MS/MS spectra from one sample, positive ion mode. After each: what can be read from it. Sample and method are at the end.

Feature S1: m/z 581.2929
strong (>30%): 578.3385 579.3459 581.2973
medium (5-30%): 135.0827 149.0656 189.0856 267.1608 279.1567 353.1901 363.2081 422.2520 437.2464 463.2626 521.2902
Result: Unassigned. It comes off at 4.7 min.

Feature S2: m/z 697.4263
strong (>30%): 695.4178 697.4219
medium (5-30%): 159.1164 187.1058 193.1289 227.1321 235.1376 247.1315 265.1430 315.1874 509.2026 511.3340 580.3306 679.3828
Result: Small ions: 159.1164 C12H15+. It comes off at 5.5 min.

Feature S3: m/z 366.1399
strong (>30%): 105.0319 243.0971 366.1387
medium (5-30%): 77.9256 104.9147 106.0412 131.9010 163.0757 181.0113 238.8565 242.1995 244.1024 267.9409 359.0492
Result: Tentative formulas, best first: C18H25ClN3OS+ (score 0.10, explains 55%). It comes off at 5.9 min.

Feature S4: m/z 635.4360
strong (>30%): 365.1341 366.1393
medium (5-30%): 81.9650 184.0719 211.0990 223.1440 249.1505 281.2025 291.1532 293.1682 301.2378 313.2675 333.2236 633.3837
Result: Unassigned. It comes off at 5.9 min.

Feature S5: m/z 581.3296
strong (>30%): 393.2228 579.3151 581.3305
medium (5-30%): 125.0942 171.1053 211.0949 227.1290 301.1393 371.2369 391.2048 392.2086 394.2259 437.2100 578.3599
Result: Best ion formula, uncertain: C29H50NaO10+. This scan alone may not settle the call. It comes off at 6.0 min.

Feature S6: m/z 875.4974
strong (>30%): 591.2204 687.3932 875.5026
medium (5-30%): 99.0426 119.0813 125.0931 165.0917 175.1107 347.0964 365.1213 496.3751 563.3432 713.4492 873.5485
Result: Small ions: 165.0917 C10H13O2+, 119.0813 C4H11N2O2+. It comes off at 6.4 min.

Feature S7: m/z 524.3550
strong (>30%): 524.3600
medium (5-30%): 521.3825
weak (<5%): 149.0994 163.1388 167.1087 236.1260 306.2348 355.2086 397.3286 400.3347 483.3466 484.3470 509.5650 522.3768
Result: No annotation. It comes off at 7.5 min.

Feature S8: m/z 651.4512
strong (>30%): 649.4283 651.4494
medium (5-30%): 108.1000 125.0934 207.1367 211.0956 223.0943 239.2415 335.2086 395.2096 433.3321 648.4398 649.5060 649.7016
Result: No confident match or formula. It comes off at 7.6 min.

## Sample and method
Study organism: Homo sapiens
MS platform: maXis
Study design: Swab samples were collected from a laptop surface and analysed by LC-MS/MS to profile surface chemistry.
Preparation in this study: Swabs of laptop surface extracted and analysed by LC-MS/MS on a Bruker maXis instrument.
Setting: laptop surface
Material: laptop surface swab
Study: laptop v3
